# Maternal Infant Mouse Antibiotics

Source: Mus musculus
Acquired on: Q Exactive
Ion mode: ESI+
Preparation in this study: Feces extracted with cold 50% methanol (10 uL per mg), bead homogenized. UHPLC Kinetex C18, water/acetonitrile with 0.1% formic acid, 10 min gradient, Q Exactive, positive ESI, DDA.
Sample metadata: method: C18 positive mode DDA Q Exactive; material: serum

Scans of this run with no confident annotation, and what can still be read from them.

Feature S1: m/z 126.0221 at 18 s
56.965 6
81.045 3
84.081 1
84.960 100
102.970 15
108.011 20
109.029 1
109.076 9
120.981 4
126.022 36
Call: Composition C2H8NO3S+; not identified further. Much of the strong signal is not assigned to this ion.

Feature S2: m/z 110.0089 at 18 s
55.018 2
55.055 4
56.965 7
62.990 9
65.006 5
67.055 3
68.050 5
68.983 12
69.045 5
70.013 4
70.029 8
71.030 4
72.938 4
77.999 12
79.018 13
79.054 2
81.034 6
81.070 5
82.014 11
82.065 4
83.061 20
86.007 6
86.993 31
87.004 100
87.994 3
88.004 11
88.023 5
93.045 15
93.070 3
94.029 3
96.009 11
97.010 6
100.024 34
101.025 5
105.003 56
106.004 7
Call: Likely magnesium adduct ion: MgC3H4NO2+.

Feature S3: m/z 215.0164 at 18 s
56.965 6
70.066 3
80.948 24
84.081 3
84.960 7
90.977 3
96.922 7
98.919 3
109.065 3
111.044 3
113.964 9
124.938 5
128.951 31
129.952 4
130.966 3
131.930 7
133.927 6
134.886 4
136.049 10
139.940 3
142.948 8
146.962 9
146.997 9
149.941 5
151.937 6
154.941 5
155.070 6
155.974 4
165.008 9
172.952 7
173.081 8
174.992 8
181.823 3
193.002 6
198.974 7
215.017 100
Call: Not annotated.

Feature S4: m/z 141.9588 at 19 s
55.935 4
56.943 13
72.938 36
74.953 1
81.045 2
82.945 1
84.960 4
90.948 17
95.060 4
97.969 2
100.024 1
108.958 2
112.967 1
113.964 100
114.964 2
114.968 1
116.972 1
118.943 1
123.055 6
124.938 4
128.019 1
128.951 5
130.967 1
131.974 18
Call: Likely inorganic or metal-containing ion.

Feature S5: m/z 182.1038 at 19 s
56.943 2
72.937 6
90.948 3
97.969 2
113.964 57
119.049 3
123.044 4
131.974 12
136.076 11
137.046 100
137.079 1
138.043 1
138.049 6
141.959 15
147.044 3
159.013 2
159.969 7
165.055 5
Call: Precursor loses C2H7N to 137.046. Small ions: 137.046 C5H5N4O+, 136.076 C8H10NO+.

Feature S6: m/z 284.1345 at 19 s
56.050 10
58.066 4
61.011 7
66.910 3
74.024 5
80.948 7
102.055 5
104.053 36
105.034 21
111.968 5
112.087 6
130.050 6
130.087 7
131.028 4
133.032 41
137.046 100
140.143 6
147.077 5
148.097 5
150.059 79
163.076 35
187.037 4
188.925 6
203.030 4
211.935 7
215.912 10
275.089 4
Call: Ion formula probably C10H22NO8+. This ion alone may not settle the call. Much of the strong signal is not assigned to this ion.

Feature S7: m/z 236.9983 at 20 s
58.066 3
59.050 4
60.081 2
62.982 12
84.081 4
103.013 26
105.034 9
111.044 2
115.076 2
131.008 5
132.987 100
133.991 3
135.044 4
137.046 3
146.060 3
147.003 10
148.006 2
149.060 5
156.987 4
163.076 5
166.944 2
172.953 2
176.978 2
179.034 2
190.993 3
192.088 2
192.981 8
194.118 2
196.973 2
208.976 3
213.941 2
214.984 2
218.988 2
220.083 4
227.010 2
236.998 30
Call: Likely inorganic or metal-containing ion.

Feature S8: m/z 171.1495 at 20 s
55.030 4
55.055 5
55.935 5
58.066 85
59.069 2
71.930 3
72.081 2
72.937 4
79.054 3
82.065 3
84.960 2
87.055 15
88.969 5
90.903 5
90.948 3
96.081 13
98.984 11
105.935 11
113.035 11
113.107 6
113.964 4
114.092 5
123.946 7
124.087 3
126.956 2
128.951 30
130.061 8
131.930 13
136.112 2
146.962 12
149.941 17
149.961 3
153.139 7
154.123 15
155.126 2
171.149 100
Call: Ion C9H19N2O+, likely [M+H]+ of C9H18N2O; structure open. This scan alone may not settle the call.
Peak formulas, by exact mass: 171.149 C9H19N2O+ precursor; 154.123 C9H16NO+ loss of NH3; 153.139 C9H17N2+ loss of H2O; 114.092 C6H12NO+ loss of C3H7N; 113.107 C6H13N2+ loss of C3H6O; 96.081 C6H10N+ loss of C3H9NO; 87.055 C3H7N2O+ loss of C6H12; 58.066 C3H8N+; 55.055 C4H7+; 55.030 C2H3N2+
